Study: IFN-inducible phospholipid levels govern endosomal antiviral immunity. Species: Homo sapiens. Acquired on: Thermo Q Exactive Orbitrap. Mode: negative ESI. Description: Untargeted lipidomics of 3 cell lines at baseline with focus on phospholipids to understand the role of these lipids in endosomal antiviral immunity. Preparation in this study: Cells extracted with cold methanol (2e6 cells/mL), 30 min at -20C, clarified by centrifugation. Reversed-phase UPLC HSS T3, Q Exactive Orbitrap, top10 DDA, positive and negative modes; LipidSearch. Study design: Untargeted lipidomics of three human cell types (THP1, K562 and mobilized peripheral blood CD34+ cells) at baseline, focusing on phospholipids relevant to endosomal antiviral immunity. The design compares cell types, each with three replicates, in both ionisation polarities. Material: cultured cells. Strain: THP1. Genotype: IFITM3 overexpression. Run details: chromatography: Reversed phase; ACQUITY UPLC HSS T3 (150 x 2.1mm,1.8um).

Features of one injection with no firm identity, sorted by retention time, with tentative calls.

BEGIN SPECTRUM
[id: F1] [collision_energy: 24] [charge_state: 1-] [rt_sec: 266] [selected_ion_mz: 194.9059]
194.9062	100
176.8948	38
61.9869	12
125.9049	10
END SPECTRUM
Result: Likely inorganic or metal-containing ion. This scan alone may not settle the call.

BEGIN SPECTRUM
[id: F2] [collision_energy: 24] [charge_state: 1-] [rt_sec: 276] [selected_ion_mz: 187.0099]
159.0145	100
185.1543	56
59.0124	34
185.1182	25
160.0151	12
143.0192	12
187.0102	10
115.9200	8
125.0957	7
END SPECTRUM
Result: Precursor loses CO to 159.0145, CO2 to 143.0192. Formula: undetermined. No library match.

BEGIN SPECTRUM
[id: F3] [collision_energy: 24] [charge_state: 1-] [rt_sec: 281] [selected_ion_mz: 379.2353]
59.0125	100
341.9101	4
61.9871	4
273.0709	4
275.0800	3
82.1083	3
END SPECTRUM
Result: Tentative composition C18H35O8-.

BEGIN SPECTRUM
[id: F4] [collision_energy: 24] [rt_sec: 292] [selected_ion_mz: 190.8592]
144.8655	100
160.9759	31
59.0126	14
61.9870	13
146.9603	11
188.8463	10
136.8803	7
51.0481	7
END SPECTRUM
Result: Likely inorganic or metal-containing ion.

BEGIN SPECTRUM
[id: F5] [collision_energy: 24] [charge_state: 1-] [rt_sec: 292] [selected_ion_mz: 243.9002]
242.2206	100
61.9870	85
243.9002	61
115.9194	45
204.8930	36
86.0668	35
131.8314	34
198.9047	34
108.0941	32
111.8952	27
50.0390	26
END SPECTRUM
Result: Likely inorganic or metal-containing ion. This scan alone may not settle the call.

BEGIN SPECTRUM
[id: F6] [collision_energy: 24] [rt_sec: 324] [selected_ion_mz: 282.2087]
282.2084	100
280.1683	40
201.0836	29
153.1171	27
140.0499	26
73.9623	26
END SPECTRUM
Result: Tentative composition C16H28NO3-. This scan alone may not settle the call.

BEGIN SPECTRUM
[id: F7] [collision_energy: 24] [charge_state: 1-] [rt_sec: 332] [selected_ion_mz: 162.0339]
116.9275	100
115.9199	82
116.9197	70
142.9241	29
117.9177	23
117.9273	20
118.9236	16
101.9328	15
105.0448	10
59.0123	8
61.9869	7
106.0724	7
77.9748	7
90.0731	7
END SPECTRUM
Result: Likely inorganic or metal-containing ion.

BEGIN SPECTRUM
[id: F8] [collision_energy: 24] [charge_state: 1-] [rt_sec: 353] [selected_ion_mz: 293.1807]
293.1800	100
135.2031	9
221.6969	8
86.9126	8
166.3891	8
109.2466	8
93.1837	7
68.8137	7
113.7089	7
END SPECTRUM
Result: Tentative composition C14H29O4S-. This scan alone may not settle the call.

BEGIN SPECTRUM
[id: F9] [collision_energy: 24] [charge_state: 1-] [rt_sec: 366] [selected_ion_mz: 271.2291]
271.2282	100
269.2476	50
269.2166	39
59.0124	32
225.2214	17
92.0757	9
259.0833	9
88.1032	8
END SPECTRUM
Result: Tentative composition C16H31O3-. This ion alone may not settle the call.

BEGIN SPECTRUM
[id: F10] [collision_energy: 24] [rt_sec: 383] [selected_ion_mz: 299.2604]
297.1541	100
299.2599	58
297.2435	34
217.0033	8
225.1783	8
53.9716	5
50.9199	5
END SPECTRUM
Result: Tentative composition C18H35O3-.

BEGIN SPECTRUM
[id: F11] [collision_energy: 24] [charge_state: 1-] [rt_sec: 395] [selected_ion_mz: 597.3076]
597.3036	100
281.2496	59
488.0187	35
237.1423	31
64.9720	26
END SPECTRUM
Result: A weak lead: LPI 18:1, C27H51O12P, [M-H]-.
Assigned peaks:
  281.2496: C18H33O2-
  597.3036: C27H50O12P- (precursor)

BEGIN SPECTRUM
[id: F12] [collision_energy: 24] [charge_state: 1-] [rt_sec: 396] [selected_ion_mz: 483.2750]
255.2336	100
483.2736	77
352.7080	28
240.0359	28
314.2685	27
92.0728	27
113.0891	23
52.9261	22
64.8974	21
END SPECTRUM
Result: Tentative composition C22H44O9P-.

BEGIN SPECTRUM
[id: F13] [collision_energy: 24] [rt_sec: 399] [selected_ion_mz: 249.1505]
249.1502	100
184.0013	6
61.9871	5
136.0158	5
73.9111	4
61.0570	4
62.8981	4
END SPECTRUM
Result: Tentative composition C15H21O3-. This scan alone may not settle the call.

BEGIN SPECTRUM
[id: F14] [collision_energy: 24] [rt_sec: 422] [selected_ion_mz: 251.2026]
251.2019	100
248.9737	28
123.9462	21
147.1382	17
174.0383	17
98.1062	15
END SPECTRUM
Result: Tentative composition C16H27O2-.

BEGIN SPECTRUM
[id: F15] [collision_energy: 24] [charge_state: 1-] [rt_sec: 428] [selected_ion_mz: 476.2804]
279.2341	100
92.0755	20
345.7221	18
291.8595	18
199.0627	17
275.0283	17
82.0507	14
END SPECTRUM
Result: Likely the lipid LPE 18:2 (C23H44NO7P, [M-H]-).
Assigned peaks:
  279.2341: C18H31O2-

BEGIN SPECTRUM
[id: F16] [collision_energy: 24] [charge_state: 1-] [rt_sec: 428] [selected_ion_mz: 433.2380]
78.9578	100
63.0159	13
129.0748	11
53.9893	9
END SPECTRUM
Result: Tentative composition C21H38O7P-.

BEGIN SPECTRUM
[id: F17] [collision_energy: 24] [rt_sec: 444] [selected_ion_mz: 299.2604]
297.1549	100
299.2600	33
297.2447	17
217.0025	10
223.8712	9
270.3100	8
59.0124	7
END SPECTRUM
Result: Tentative composition C18H35O3-. The spectrum may be mixed.

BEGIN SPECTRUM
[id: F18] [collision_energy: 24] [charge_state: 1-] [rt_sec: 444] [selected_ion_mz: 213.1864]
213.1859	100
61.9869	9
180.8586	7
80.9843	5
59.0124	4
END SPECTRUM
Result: Tentative composition C13H25O2-. This scan alone may not settle the call.

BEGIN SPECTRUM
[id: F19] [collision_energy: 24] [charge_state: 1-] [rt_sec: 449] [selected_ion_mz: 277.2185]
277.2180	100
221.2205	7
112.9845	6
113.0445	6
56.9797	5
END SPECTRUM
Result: Tentative composition C18H29O2-.
